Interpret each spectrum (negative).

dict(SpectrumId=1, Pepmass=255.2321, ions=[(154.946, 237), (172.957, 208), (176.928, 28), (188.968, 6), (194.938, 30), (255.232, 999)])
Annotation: Tentative composition C16H31O2-. RT = 11.1 min CE 30.

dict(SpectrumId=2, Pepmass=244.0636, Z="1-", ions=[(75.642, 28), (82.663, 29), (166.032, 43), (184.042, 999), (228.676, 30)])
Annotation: Tentative composition C10H14NO4S-. A better scan would help confirm this. RT = 11.1 min CE 30.
Peaks: 184.042 C8H10NO2S- (C2H4O2 lost) | 166.032 C8H8NOS- (C2H6O3 lost)

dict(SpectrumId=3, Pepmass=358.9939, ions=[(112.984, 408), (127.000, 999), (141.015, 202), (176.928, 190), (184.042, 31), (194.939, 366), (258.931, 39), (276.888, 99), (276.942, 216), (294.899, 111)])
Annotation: Probably not a sample metabolite as such: salt cluster ion, C8H9O8F3Na3-. RT = 11.2 min CE 30.

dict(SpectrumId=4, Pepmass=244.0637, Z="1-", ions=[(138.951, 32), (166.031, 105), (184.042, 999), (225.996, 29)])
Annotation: Tentative composition C10H14NO4S-. A better scan would help confirm this. RT = 11.2 min CE 30.
Peaks: 184.042 C8H10NO2S- (C2H4O2 lost) | 166.031 C8H8NOS- (C2H6O3 lost)

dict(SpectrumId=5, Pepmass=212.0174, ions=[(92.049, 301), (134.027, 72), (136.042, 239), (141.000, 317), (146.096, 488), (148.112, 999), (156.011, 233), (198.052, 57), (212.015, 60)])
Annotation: Formula: undetermined. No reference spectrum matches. The spectrum may be mixed. RT = 11.3 min CE 30.

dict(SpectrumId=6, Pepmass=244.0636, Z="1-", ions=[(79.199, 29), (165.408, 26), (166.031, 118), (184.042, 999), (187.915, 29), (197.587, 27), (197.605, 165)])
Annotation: Tentative composition C10H14NO4S-. A better scan would help confirm this. RT = 11.4 min CE 30.
Peaks: 184.042 C8H10NO2S- (C2H4O2 lost) | 166.031 C8H8NOS- (C2H6O3 lost)

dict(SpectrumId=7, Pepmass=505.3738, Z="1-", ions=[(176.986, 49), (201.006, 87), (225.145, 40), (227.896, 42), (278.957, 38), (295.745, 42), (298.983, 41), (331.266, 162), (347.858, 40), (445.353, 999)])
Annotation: Tentative composition C27H53O8-. A better scan would help confirm this. RT = 11.4 min CE 30.
Peaks: 445.353 C25H49O6- (C2H4O2 lost)

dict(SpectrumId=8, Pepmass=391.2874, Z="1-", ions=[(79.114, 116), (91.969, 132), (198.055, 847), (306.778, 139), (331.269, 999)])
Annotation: Tentative composition C21H43O4S-. A better scan would help confirm this. Some main peaks are unassigned, so the spectrum may be mixed. RT = 11.4 min CE 30.

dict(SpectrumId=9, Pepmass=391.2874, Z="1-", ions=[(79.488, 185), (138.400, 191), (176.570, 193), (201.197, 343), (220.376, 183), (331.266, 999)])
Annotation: Tentative composition C21H43O4S-. A better scan would help confirm this. RT = 11.5 min CE 30.

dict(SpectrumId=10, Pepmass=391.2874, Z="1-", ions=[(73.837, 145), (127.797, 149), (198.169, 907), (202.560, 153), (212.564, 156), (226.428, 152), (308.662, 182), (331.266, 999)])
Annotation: Tentative composition C21H43O4S-. A better scan would help confirm this. Some main peaks are unassigned, so the spectrum may be mixed. RT = 11.5 min CE 30.

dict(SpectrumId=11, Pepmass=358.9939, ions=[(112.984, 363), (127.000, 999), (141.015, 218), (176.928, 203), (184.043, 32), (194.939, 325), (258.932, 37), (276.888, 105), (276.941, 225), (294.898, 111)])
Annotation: Probably not a sample metabolite as such: salt cluster ion, C8H9O8F3Na3-. RT = 11.6 min CE 30.

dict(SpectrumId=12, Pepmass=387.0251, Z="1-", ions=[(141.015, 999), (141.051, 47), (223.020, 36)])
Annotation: Probably not a sample metabolite as such: salt cluster ion, C10H15O10Na4-. RT = 11.6 min CE 30.

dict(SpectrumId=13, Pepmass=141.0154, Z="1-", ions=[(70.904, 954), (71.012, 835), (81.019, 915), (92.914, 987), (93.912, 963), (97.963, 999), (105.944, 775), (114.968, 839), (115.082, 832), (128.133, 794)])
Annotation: Reads as inorganic or metal-containing ion. RT = 11.6 min CE 30.

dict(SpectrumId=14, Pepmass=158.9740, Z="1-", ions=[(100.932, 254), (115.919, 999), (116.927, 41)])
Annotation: Reads as inorganic or metal-containing ion. RT = 11.7 min CE 30.

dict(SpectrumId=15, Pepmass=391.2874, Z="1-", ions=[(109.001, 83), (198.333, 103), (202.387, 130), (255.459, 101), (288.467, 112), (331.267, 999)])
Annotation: Tentative composition C21H43O4S-. A better scan would help confirm this. RT = 11.7 min CE 30.

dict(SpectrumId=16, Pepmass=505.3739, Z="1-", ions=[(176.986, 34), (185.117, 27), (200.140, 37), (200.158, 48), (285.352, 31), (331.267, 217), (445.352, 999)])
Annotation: Tentative composition C27H53O8-. A better scan would help confirm this. RT = 11.7 min CE 30.
Peaks: 445.352 C25H49O6- (C2H4O2 lost)

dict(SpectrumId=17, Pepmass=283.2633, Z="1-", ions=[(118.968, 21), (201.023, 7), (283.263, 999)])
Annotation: Tentative composition C18H35O2-. RT = 11.7 min CE 30.

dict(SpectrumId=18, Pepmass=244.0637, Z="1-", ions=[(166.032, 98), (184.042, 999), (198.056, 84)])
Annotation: Tentative composition C10H14NO4S-. RT = 11.8 min CE 30.
Peaks: 184.042 C8H10NO2S- (C2H4O2 lost) | 166.032 C8H8NOS- (C2H6O3 lost)

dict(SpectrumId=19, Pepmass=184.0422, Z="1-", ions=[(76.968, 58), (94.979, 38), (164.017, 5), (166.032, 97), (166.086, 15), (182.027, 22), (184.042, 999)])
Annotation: Tentative composition C8H10NO2S-. Another ion of the same compound would help confirm this. RT = 11.8 min CE 30.

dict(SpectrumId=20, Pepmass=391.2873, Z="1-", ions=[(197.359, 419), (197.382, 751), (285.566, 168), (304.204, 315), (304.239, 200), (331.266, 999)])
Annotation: Tentative composition C21H43O4S-. A better scan would help confirm this. Some main peaks are unassigned, so the spectrum may be mixed. RT = 11.8 min CE 30.

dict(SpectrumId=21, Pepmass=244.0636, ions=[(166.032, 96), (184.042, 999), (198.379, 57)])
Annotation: Tentative composition C10H14NO4S-. A better scan would help confirm this. RT = 11.8 min CE 30.
Peaks: 184.042 C8H10NO2S- (C2H4O2 lost) | 166.032 C8H8NOS- (C2H6O3 lost)

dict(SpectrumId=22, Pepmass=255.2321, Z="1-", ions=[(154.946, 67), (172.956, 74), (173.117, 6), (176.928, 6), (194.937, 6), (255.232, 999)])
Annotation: Tentative composition C16H31O2-. RT = 11.8 min CE 30.

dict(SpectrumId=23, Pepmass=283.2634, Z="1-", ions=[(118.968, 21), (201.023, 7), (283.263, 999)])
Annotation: Tentative composition C18H35O2-. RT = 11.8 min CE 30.

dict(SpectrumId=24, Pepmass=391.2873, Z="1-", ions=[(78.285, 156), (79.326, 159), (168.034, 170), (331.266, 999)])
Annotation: Tentative composition C21H43O4S-. A better scan would help confirm this. RT = 11.9 min CE 30.
Peaks: 331.266 C19H39O2S- (C2H4O2 lost)

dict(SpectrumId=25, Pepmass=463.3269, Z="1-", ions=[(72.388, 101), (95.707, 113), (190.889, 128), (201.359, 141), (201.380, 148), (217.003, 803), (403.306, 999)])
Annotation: Tentative composition C24H47O8-. A better scan would help confirm this. Some main peaks are unassigned, so the spectrum may be mixed. RT = 11.9 min CE 30.

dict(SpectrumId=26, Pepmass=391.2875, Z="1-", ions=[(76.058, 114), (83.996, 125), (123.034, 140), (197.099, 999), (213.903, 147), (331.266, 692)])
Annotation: Neutral losses: C2H4O2 to 331.266. Tentative formulas, best first: C21H43O4S-, score 0.33. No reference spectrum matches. RT = 12.0 min CE 30.

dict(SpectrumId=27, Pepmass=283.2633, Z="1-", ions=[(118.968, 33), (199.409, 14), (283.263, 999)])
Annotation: Composition C18H35O2-; not identified further. A better scan would help confirm this. RT = 12.1 min CE 30.

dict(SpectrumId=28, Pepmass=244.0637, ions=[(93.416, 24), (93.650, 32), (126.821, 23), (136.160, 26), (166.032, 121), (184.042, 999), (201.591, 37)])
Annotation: Tentative composition C10H14NO4S-. RT = 12.1 min CE 30.
Peaks: 184.042 C8H10NO2S- (C2H4O2 lost) | 166.032 C8H8NOS- (C2H6O3 lost)

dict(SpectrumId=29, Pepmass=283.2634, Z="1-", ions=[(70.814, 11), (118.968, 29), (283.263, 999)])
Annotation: Composition C18H35O2-; not identified further. A better scan would help confirm this. RT = 12.2 min CE 30.

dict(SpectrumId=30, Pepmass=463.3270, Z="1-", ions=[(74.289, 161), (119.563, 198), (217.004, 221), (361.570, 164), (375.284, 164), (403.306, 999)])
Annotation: Tentative composition C24H47O8-. RT = 12.3 min CE 30.
Candidates for C22H44O6 [M+CH3COO]-, with the chance of each: 0.24 2-hexadecoxy-6-(hydroxymethyl)oxane-3,4,5-triol, CCCCCCCCCCCCCCCCOC1OC(CO)C(O)C(O)C1O | 0.76 none of these
Peaks: 403.306 C22H43O6- (C2H4O2 lost)

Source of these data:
Sample origin: Homo sapiens
Mass spectrometer: Thermo Q Exactive Plus Orbitrap
Method: CSH, negative mode
Material: jejunum lumen supernatant
Time: time point 3
This injection: factor: Time point 3
Data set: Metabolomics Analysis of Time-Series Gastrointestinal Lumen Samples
